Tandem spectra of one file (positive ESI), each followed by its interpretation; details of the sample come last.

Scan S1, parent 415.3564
111.115 3
119.086 3
123.082 4
151.075 100 C9H11O2+
152.079 8
153.164 3
165.090 6 C10H13O2+
173.096 2
177.091 6 C11H13O2+
191.106 17 C12H15O2+
192.112 4
205.124 4
251.276 2
413.373 3
415.362 9
-> Ion formula probably C28H47O2+. Class: Prenol lipids. Retention time: 7.8 min.
Structure candidates for C28H46O2 [M+H]+, most likely first: CC(C)=CCCC(C)CCCC(C)CCCC1(C)CCc2cc(O)c(C)c(C)c2O1, p=0.28; CC(C)=CCCC(C)CCCC(C)CCCC1(C)CCc2c(C)c(O)cc(C)c2O1, p=0.13; not listed, p=0.59

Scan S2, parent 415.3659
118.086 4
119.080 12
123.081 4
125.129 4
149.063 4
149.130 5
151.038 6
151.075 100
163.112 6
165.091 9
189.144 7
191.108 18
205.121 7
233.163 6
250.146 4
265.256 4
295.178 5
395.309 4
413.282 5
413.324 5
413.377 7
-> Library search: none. Formula: undetermined. Low-mass fragments fit 163.112 C11H15O+, 119.080 C4H11N2O2+. Retention time: 7.8 min.

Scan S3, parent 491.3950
85.101 9 C6H13+
89.058 15
94.072 6
98.982 6
133.086 25
149.129 8
157.087 6
171.138 12 C10H19O2+
172.147 6
173.153 8 C10H21O2+
175.146 12
177.111 10
199.170 10
228.203 6
239.112 8 C9H19O7+
265.064 6
265.985 6
275.241 8
297.277 100 C19H37O2+
298.276 17
299.284 6
303.211 7
311.292 100 C20H39O2+
311.777 11
312.297 21
315.304 8
318.223 7
321.123 17
327.186 6
377.190 16
392.285 6
433.253 16
475.320 6
488.366 11
489.270 6
489.297 9
-> Likely formula C27H54O7 ([M+H]+, ion C27H55O7+). This scan alone may not settle the call. Retention time: 7.9 min.
Structure candidates for C27H54O7 [M+H]+, most likely first: CCCCCCCCCCCCCCCCC(=O)OCCOCCOCCOCCOCCO (in silico), p=0.15; not listed, p=0.85

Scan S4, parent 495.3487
87.045 2
89.058 18
133.085 26
155.097 2
177.111 14
221.138 4
267.265 3
311.256 2
311.294 100 C20H39O2+
312.298 22
-> Ion formula probably C32H47O4+. This scan alone may not settle the call. Retention time: 7.9 min.

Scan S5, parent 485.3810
89.059 2
90.059 1
97.099 1
99.117 1 C7H15+
102.068 2
109.084 2
111.115 1
116.115 1
133.084 3
144.075 2
160.073 1
166.089 2
210.117 1
220.084 1
231.121 1
267.271 3
311.293 24 C20H39O2+
312.296 7
313.278 2
321.116 1
333.191 2
351.192 1
351.703 2
377.207 2
399.349 1
421.239 2
444.264 2
447.360 1
469.328 2
481.786 1
482.352 4
482.421 1
483.319 2
483.363 1
485.380 100 C28H53O6+ precursor
-> Ion formula probably C28H53O6+. This scan alone may not settle the call. Retention time: 7.9 min.
Structure candidates for C28H52O6 [M+H]+, most likely first: C=C(C)C(=O)OCCOCCOCCOC(=O)CCCCCCCCCCCCCCCCC, p=0.20; not listed, p=0.80

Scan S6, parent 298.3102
84.079 4
86.051 2
97.099 4
102.087 2
103.094 2
116.112 4
119.084 2
145.140 2
202.872 2
238.256 2
249.983 2
256.263 40 C16H34NO+ loss of C3H6
257.031 2
257.268 18
258.276 1
283.029 2
296.703 2
296.750 1
298.310 100 C19H40NO+ precursor
-> Likely formula C19H39NO ([M+H]+, ion C19H40NO+). Class: Fatty Acyls. This scan alone may not settle the call. Retention time: 7.9 min.
Structure candidates for C19H39NO [M+H]+, most likely first: Hexadecanoic acid propylamide, CCCCCCCCCCCCCCCC(=O)NCCC, p=0.10; not listed, p=0.90

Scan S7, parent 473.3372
80.053 5
87.042 8
89.058 21
91.074 2
95.083 3
96.090 2
98.975 3
104.077 2
115.107 2
117.089 3
121.100 2
131.062 3
133.085 16
134.092 3
146.042 3
155.099 2
168.138 3
177.110 17
193.101 3
205.153 3
221.140 3
243.156 4
267.262 3
268.271 3
288.032 2
309.240 2
311.295 100 C20H39O2+
311.872 3
312.295 21
314.291 2
340.210 2
340.715 3
454.154 2
470.300 4
470.399 3
471.325 5
-> Ion formula probably C28H45N2O4+. This scan alone may not settle the call. Retention time: 7.9 min.

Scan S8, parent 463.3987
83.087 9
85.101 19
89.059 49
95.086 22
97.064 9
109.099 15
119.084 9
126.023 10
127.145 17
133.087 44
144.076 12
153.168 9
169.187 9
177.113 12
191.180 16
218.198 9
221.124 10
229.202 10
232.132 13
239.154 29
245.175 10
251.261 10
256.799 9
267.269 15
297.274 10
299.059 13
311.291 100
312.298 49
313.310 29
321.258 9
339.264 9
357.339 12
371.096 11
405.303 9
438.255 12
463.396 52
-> Composition C26H55O6+; not identified further. This scan alone may not settle the call. Some main peaks are unassigned, so the spectrum may be mixed. Retention time: 7.9 min.

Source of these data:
Organism or sample type: Homo sapiens
MS platform: maXis
Study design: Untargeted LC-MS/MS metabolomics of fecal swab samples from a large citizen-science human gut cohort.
Material: feces
Clinical group: healthy
Extract: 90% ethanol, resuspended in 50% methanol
Title: AmericanGut3K dataset
Tags: Fecal
MassIVE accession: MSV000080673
